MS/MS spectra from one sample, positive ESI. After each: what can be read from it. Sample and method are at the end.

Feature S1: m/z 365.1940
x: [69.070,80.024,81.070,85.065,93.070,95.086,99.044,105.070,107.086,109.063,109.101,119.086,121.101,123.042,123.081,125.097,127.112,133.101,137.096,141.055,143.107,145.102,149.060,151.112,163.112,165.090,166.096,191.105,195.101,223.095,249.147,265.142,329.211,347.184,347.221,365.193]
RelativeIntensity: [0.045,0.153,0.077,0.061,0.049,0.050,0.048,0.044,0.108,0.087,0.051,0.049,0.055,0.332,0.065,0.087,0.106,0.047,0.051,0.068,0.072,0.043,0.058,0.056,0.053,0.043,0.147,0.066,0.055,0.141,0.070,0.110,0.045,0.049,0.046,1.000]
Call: C18H30NaO6+; most likely C18H30O6 as [M+Na]+. No structure assigned. A better scan would help confirm this. Retention 3.9 min.
Peak formulas, by exact mass: m/z 365.193 C18H30NaO6+ (precursor); m/z 347.184 C18H28NaO5+ loss of H2O; m/z 265.142 C13H22NaO4+; m/z 249.147 C13H22NaO3+; m/z 223.095 C10H16NaO4+; m/z 195.101 C11H15O3+; m/z 191.105 C10H16NaO2+; m/z 163.112 C11H15O+; m/z 151.112 C10H15O+; m/z 149.060 C9H9O2+; m/z 145.102 C11H13+; m/z 143.107 C8H15O2+; m/z 141.055 C7H9O3+; m/z 137.096 C9H13O+; m/z 133.101 C10H13+; m/z 127.112 C8H15O+; m/z 125.097 C8H13O+; m/z 123.081 C8H11O+; m/z 123.042 C5H8NaO2+; m/z 121.101 C9H13+; m/z 119.086 C9H11+; m/z 109.101 C8H13+; m/z 109.063 C5H10NaO+; m/z 107.086 C8H11+; m/z 105.070 C8H9+; m/z 99.044 C5H7O2+; m/z 95.086 C7H11+; m/z 93.070 C7H9+; m/z 85.065 C5H9O+; m/z 81.070 C6H9+; m/z 69.070 C5H9+

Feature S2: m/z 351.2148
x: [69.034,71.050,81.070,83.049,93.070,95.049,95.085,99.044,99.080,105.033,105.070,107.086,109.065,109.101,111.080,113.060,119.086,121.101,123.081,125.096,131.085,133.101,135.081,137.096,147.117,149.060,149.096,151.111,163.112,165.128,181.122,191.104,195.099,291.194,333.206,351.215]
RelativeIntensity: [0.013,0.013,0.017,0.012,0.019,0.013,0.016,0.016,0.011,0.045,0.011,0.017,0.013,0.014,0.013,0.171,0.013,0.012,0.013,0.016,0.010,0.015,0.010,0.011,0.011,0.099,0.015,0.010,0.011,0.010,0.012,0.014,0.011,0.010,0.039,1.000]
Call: C18H32NaO5+; most likely C18H32O5 as [M+Na]+. No structure assigned. A better scan would help confirm this. Retention 3.9 min.
Peak formulas, by exact mass: m/z 351.215 C18H32NaO5+ (precursor); m/z 291.194 C16H28NaO3+ loss of C2H4O2; m/z 195.099 C9H16NaO3+; m/z 191.104 C10H16NaO2+; m/z 181.122 C11H17O2+; m/z 165.128 C11H17O+; m/z 163.112 C11H15O+; m/z 151.111 C10H15O+; m/z 149.096 C10H13O+; m/z 149.060 C9H9O2+; m/z 147.117 C11H15+; m/z 137.096 C9H13O+; m/z 135.081 C9H11O+; m/z 133.101 C10H13+; m/z 131.085 C10H11+; m/z 125.096 C8H13O+; m/z 123.081 C8H11O+; m/z 121.101 C9H13+; m/z 119.086 C9H11+; m/z 113.060 C6H9O2+; m/z 111.080 C7H11O+; m/z 109.101 C8H13+; m/z 109.065 C7H9O+; m/z 107.086 C8H11+; m/z 105.070 C8H9+; m/z 105.033 C7H5O+; m/z 99.080 C6H11O+; m/z 99.044 C5H7O2+; m/z 95.085 C7H11+; m/z 95.049 C6H7O+; m/z 93.070 C7H9+; m/z 83.049 C5H7O+; m/z 81.070 C6H9+; m/z 71.050 C4H7O+; m/z 69.034 C4H5O+

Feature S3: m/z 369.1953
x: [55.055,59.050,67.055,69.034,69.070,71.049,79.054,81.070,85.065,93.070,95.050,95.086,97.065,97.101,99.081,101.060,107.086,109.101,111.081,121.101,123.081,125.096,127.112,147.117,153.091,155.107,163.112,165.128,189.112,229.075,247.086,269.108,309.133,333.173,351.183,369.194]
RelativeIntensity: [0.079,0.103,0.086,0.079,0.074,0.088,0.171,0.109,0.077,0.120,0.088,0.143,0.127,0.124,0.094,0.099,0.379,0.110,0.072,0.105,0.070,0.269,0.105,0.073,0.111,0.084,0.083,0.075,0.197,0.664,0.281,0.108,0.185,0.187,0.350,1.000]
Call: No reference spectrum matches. No formula scored well. Small ions: 165.128 C11H17O+, 163.112 C11H15O+, 153.091 C9H13O2+, 147.117 C11H15+, 127.112 C8H15O+, 125.096 C8H13O+, 123.081 C8H11O+, 121.101 C9H13+, 111.081 C7H11O+, 109.101 C8H13+, 107.086 C8H11+, 101.060 C5H9O2+, 99.081 C6H11O+, 97.101 C7H13+, 97.065 C6H9O+, 95.086 C7H11+, 95.050 C6H7O+, 93.070 C7H9+, 85.065 C5H9O+, 81.070 C6H9+, 79.054 C6H7+, 71.049 C4H7O+, 69.070 C5H9+, 69.034 C4H5O+, 67.055 C5H7+. Retention 3.9 min.

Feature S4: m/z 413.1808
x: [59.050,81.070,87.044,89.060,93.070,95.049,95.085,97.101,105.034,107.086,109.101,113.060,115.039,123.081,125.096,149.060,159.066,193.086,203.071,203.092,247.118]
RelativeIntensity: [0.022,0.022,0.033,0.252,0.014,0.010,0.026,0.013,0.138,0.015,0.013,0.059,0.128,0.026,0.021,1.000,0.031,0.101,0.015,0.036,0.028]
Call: C20H29O9+; most likely C20H28O9 as [M+H]+. No structure assigned. Retention 3.9 min.
Peak formulas, by exact mass: m/z 193.086 C11H13O3+; m/z 149.060 C9H9O2+; m/z 115.039 C5H7O3+; m/z 113.060 C6H9O2+; m/z 105.034 C7H5O+; m/z 89.060 C4H9O2+

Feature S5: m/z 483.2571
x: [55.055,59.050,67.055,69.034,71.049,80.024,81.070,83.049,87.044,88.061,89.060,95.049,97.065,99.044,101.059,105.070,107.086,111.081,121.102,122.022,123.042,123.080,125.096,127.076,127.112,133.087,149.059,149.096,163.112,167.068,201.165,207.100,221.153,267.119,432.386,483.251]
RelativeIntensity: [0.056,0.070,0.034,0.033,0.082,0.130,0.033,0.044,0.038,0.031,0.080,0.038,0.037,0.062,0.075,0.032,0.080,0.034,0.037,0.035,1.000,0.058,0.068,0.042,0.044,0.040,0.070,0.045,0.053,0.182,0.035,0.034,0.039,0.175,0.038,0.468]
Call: Tentative composition C23H40NaO9+. Another ion of the same compound would help confirm this. Retention 3.9 min.
Peak formulas, by exact mass: m/z 167.068 C7H12NaO3+; m/z 163.112 C11H15O+; m/z 149.096 C10H13O+; m/z 149.059 C9H9O2+; m/z 127.112 C8H15O+; m/z 127.076 C7H11O2+; m/z 125.096 C8H13O+; m/z 123.080 C8H11O+; m/z 123.042 C5H8NaO2+; m/z 107.086 C8H11+; m/z 101.059 C5H9O2+; m/z 99.044 C5H7O2+; m/z 89.060 C4H9O2+; m/z 83.049 C5H7O+; m/z 71.049 C4H7O+; m/z 59.050 C3H7O+; m/z 55.055 C4H7+

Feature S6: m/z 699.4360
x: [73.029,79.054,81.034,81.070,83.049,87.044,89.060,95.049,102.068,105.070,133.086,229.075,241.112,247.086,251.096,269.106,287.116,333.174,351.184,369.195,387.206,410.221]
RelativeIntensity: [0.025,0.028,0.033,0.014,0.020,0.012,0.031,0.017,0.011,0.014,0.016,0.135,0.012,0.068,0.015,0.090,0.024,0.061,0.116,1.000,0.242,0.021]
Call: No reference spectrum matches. Formula candidates: C39H65NaO7P+, score 0.17. Retention 3.9 min.

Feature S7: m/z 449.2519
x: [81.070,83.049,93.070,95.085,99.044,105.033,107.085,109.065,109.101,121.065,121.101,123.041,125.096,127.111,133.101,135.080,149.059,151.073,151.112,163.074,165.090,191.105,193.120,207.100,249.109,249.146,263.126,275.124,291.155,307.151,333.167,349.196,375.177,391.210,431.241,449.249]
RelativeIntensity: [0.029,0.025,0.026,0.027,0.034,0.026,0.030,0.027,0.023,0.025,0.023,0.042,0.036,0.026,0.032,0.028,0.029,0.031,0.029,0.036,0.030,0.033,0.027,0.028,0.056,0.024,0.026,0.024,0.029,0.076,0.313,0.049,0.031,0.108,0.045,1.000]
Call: C23H38NaO7+; most likely C23H38O7 as [M+Na]+. No structure assigned. A better scan would help confirm this. Retention 3.9 min.
Peak formulas, by exact mass: m/z 449.249 C23H38NaO7+ (precursor); m/z 431.241 C23H36NaO6+ loss of H2O; m/z 391.210 C20H32NaO6+ loss of C3H6O; m/z 375.177 C19H28NaO6+ loss of C4H10O; m/z 333.167 C17H26NaO5+; m/z 307.151 C15H24NaO5+; m/z 263.126 C13H20NaO4+; m/z 249.146 C13H22NaO3+; m/z 249.109 C12H18NaO4+; m/z 207.100 C10H16NaO3+; m/z 193.120 C10H18NaO2+; m/z 191.105 C10H16NaO2+; m/z 163.074 C8H12NaO2+; m/z 151.112 C10H15O+; m/z 151.073 C7H12NaO2+; m/z 149.059 C9H9O2+; m/z 135.080 C9H11O+; m/z 133.101 C10H13+; m/z 127.111 C8H15O+; m/z 125.096 C8H13O+; m/z 123.041 C5H8NaO2+; m/z 121.101 C9H13+; m/z 121.065 C8H9O+; m/z 109.101 C8H13+; m/z 109.065 C7H9O+; m/z 107.085 C8H11+; m/z 105.033 C7H5O+; m/z 99.044 C5H7O2+; m/z 95.085 C7H11+; m/z 93.070 C7H9+; m/z 83.049 C5H7O+; m/z 81.070 C6H9+

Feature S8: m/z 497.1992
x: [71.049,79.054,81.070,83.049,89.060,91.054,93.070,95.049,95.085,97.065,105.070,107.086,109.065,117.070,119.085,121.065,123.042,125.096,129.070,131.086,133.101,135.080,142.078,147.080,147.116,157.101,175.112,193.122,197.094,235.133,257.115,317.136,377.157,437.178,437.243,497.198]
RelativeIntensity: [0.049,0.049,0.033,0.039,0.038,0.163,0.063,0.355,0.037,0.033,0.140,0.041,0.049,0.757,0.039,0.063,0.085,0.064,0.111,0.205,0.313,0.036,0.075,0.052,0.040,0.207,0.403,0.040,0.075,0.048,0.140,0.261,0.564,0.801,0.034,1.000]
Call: C22H34NaO11+; most likely C22H34O11 as [M+Na]+. No structure assigned. Retention 3.9 min.
Peak formulas, by exact mass: m/z 497.198 C22H34NaO11+ (precursor); m/z 437.178 C20H30NaO9+ loss of C2H4O2; m/z 377.157 C18H26NaO7+; m/z 317.136 C16H22NaO5+; m/z 257.115 C14H18NaO3+; m/z 235.133 C14H19O3+; m/z 197.094 C12H14NaO+; m/z 193.122 C12H17O2+; m/z 175.112 C12H15O+; m/z 157.101 C12H13+; m/z 147.116 C11H15+; m/z 147.080 C10H11O+; m/z 135.080 C9H11O+; m/z 133.101 C10H13+; m/z 131.086 C10H11+; m/z 129.070 C10H9+; m/z 125.096 C8H13O+; m/z 123.042 C5H8NaO2+; m/z 121.065 C8H9O+; m/z 119.085 C9H11+; m/z 117.070 C9H9+; m/z 109.065 C7H9O+; m/z 107.086 C8H11+; m/z 105.070 C8H9+; m/z 97.065 C6H9O+; m/z 95.085 C7H11+; m/z 95.049 C6H7O+; m/z 93.070 C7H9+; m/z 91.054 C7H7+; m/z 89.060 C4H9O2+; m/z 83.049 C5H7O+; m/z 81.070 C6H9+; m/z 79.054 C6H7+; m/z 71.049 C4H7O+

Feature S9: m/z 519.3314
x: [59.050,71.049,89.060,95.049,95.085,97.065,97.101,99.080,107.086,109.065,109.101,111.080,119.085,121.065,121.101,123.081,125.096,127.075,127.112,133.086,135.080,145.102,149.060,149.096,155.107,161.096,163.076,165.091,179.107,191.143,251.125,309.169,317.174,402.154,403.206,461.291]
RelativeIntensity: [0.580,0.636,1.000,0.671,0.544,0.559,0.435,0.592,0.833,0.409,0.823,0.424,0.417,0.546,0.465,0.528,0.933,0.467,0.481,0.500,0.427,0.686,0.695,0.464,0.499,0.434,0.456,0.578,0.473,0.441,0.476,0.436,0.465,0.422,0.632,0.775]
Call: Tentative composition C30H47O7+. Retention 3.9 min.
Candidates for C30H46O7 [M+H]+, with the chance of each: Cucurbitacin F, CC(C)(O)C=CC(=O)C(C)(O)C1C(O)CC2(C)C3CC=C4C(CC(O)C(O)C4(C)C)C3(C)C(=O)CC12C (30%); Cucurbitacin R, CC(C)(O)CCC(=O)C(C)(O)C1C(O)CC2(C)C3CC=C4C(CC(O)C(=O)C4(C)C)C3(C)C(=O)CC12C (6%); something else (64%)
Peak formulas, by exact mass: m/z 461.291 C27H41O6+ loss of C3H6O; m/z 309.169 C17H25O5+; m/z 191.143 C13H19O+; m/z 179.107 C11H15O2+; m/z 165.091 C10H13O2+; m/z 163.076 C10H11O2+; m/z 161.096 C11H13O+; m/z 155.107 C9H15O2+; m/z 149.096 C10H13O+; m/z 149.060 C9H9O2+; m/z 145.102 C11H13+; m/z 135.080 C9H11O+; m/z 127.112 C8H15O+; m/z 127.075 C7H11O2+; m/z 125.096 C8H13O+; m/z 123.081 C8H11O+; m/z 121.101 C9H13+; m/z 121.065 C8H9O+; m/z 119.085 C9H11+; m/z 111.080 C7H11O+; m/z 109.101 C8H13+; m/z 109.065 C7H9O+; m/z 107.086 C8H11+; m/z 99.080 C6H11O+; m/z 97.101 C7H13+; m/z 97.065 C6H9O+; m/z 95.085 C7H11+; m/z 95.049 C6H7O+; m/z 71.049 C4H7O+; m/z 59.050 C3H7O+

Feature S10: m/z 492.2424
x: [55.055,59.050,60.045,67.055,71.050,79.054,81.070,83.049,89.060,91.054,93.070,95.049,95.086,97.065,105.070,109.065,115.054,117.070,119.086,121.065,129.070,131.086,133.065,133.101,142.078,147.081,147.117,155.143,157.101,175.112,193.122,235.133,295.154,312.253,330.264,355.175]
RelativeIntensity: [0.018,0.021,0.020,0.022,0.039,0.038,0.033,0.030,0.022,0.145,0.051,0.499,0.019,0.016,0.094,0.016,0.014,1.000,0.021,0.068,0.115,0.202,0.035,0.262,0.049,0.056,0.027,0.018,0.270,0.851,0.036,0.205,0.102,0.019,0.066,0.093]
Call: C22H38NO11+; most likely C22H34O11 as [M+NH4]+. No structure assigned. Retention 3.9 min.
Peak formulas, by exact mass: m/z 355.175 C18H27O7+; m/z 330.264 C18H36NO4+; m/z 295.154 C16H23O5+; m/z 235.133 C14H19O3+; m/z 175.112 C12H15O+; m/z 157.101 C12H13+; m/z 147.081 C10H11O+; m/z 133.101 C10H13+; m/z 131.086 C10H11+; m/z 129.070 C10H9+; m/z 121.065 C8H9O+; m/z 117.070 C9H9+; m/z 105.070 C8H9+; m/z 95.049 C6H7O+; m/z 93.070 C7H9+; m/z 91.054 C7H7+

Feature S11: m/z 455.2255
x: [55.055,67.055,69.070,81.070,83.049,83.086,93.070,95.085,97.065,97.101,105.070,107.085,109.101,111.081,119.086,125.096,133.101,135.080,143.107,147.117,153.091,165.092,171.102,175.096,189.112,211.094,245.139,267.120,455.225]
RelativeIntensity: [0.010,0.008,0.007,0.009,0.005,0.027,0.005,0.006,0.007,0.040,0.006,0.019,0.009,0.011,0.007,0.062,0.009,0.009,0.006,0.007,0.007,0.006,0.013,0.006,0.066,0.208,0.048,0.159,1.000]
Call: Tentative composition C21H36NaO9+. Retention 4.0 min.
Peak formulas, by exact mass: m/z 455.225 C21H36NaO9+ (precursor); m/z 267.120 C12H20NaO5+; m/z 245.139 C12H21O5+; m/z 211.094 C9H16NaO4+; m/z 189.112 C9H17O4+; m/z 171.102 C9H15O3+; m/z 135.080 C9H11O+; m/z 133.101 C10H13+; m/z 125.096 C8H13O+; m/z 111.081 C7H11O+; m/z 109.101 C8H13+; m/z 107.085 C8H11+; m/z 97.101 C7H13+; m/z 83.086 C6H11+; m/z 81.070 C6H9+; m/z 55.055 C4H7+

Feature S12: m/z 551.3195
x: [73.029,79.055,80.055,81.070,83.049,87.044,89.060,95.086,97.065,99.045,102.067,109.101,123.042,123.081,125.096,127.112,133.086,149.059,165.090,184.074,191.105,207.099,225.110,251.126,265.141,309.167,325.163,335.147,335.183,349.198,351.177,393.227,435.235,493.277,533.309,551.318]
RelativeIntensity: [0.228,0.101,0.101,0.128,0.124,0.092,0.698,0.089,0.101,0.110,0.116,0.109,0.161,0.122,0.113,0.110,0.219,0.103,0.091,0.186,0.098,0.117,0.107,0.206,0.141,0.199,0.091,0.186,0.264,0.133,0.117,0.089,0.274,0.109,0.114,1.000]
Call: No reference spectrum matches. Formula candidates: C28H48NaO9+, score 0.63. If right, neutral C28H48O9, [M+Na]+. Assuming C28H48NaO9+: fragment formulas: 533.309 C28H46NaO8+, 493.277 C25H42NaO8+, 435.235 C22H36NaO7+, 393.227 C22H33O6+, 351.177 C17H28NaO6+, 349.198 C18H30NaO5+, 335.183 C17H28NaO5+, 335.147 C16H24NaO6+, 325.163 C15H26NaO6+, 309.167 C15H26NaO5+, 265.141 C13H22NaO4+, 251.126 C12H20NaO4+, 225.110 C10H18NaO4+, 207.099 C10H16NaO3+, 191.105 C10H16NaO2+, 149.059 C9H9O2+, 133.086 C6H13O3+, 127.112 C8H15O+, 125.096 C8H13O+, 123.081 C8H11O+, 123.042 C5H8NaO2+, 109.101 C8H13+, 99.045 C5H7O2+, 97.065 C6H9O+, 95.086 C7H11+, 89.060 C4H9O2+, 87.044 C4H7O2+, 83.049 C5H7O+, 81.070 C6H9+, 79.055 C6H7+, 73.029 C3H5O2+. Losses from the precursor: H2O to 533.309. Retention 3.9 min.

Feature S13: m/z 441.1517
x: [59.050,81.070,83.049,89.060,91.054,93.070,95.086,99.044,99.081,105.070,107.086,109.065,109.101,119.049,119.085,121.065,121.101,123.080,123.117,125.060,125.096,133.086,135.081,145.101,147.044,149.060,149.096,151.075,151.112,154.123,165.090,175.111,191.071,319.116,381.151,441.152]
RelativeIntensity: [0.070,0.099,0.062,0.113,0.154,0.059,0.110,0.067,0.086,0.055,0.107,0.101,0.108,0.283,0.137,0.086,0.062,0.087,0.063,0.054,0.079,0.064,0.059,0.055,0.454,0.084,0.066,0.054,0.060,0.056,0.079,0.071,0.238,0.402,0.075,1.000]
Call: C22H26NaO8+; most likely C22H26O8 as [M+Na]+. No structure assigned. Retention 3.9 min.
Peak formulas, by exact mass: m/z 441.152 C22H26NaO8+ (precursor); m/z 319.116 C15H20NaO6+; m/z 191.071 C11H11O3+; m/z 175.111 C12H15O+; m/z 165.090 C10H13O2+; m/z 151.112 C10H15O+; m/z 151.075 C9H11O2+; m/z 149.096 C10H13O+; m/z 149.060 C9H9O2+; m/z 147.044 C9H7O2+; m/z 145.101 C11H13+; m/z 135.081 C9H11O+; m/z 133.086 C6H13O3+; m/z 125.096 C8H13O+; m/z 125.060 C7H9O2+; m/z 123.117 C9H15+; m/z 123.080 C8H11O+; m/z 121.101 C9H13+; m/z 121.065 C8H9O+; m/z 119.085 C9H11+; m/z 119.049 C8H7O+; m/z 109.101 C8H13+; m/z 109.065 C7H9O+; m/z 107.086 C8H11+; m/z 105.070 C8H9+; m/z 99.081 C6H11O+; m/z 99.044 C5H7O2+; m/z 95.086 C7H11+; m/z 93.070 C7H9+; m/z 91.054 C7H7+; m/z 89.060 C4H9O2+; m/z 83.049 C5H7O+; m/z 81.070 C6H9+; m/z 59.050 C3H7O+

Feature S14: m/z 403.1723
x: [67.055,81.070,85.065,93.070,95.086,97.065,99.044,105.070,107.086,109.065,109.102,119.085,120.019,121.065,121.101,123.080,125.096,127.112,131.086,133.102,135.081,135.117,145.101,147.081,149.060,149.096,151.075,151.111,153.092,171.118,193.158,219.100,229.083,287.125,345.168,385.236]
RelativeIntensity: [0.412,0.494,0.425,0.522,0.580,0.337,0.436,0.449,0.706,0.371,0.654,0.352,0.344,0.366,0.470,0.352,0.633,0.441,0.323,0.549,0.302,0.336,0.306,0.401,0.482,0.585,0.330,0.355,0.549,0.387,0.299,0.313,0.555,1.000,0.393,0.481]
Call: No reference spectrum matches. No formula scored well. Small ions: 153.092 C9H13O2+, 149.096 C10H13O+, 135.117 C10H15+, 135.081 C9H11O+, 133.102 C10H13+, 131.086 C10H11+, 127.112 C8H15O+, 125.096 C8H13O+, 123.080 C8H11O+, 121.101 C9H13+, 121.065 C8H9O+, 119.085 C9H11+, 109.102 C8H13+, 109.065 C7H9O+, 107.086 C8H11+, 105.070 C8H9+, 99.044 C5H7O2+, 97.065 C6H9O+, 95.086 C7H11+, 93.070 C7H9+, 85.065 C5H9O+, 81.070 C6H9+, 67.055 C5H7+. Retention 4.0 min.

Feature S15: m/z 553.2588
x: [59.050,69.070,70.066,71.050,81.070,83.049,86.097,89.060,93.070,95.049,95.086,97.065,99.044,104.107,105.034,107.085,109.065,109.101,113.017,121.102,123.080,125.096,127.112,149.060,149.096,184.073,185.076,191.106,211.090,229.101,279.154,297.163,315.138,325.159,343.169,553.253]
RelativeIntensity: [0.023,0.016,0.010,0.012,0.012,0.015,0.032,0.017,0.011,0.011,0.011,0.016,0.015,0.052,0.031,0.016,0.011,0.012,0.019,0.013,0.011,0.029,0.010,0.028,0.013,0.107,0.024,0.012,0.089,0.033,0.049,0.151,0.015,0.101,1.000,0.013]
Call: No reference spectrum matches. Formula candidates: C27H41N2O8S+, score 0.14. Small ions: 104.107 C5H14NO+. Retention 3.9 min.

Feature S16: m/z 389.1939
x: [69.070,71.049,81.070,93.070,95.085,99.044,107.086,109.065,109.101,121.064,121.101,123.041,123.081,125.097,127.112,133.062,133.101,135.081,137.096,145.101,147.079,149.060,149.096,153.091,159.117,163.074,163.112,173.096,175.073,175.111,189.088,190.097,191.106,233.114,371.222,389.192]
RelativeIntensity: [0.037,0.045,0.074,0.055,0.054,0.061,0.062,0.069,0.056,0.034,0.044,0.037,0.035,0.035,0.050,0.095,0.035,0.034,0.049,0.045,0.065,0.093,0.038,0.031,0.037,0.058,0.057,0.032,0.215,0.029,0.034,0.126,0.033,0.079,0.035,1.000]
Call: Tentative composition C20H30NaO6+. Retention 4.0 min.
Peak formulas, by exact mass: m/z 389.192 C20H30NaO6+ (precursor); m/z 233.114 C12H18NaO3+; m/z 189.088 C10H14NaO2+; m/z 175.073 C9H12NaO2+; m/z 173.096 C12H13O+; m/z 163.112 C11H15O+; m/z 163.074 C8H12NaO2+; m/z 159.117 C12H15+; m/z 153.091 C9H13O2+; m/z 149.096 C10H13O+; m/z 149.060 C9H9O2+; m/z 147.079 C8H12NaO+; m/z 145.101 C11H13+; m/z 137.096 C9H13O+; m/z 135.081 C9H11O+; m/z 133.101 C10H13+; m/z 133.062 C7H10NaO+; m/z 127.112 C8H15O+; m/z 125.097 C8H13O+; m/z 123.081 C8H11O+; m/z 123.041 C5H8NaO2+; m/z 121.101 C9H13+; m/z 121.064 C8H9O+; m/z 109.101 C8H13+; m/z 109.065 C7H9O+; m/z 107.086 C8H11+; m/z 99.044 C5H7O2+; m/z 95.085 C7H11+; m/z 93.070 C7H9+; m/z 81.070 C6H9+; m/z 71.049 C4H7O+; m/z 69.070 C5H9+

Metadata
Organism: Homo sapiens
Mass spectrometer: Q Exactive
Material: skin swab
Time: day 2
Method: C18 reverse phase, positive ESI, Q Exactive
Treatment: bacteriophage therapy with antibiotics
Clinical group: Staphylococcus aureus device infection
Extract: ethanol-water (1:1)
Title: Bacteriophage
Repository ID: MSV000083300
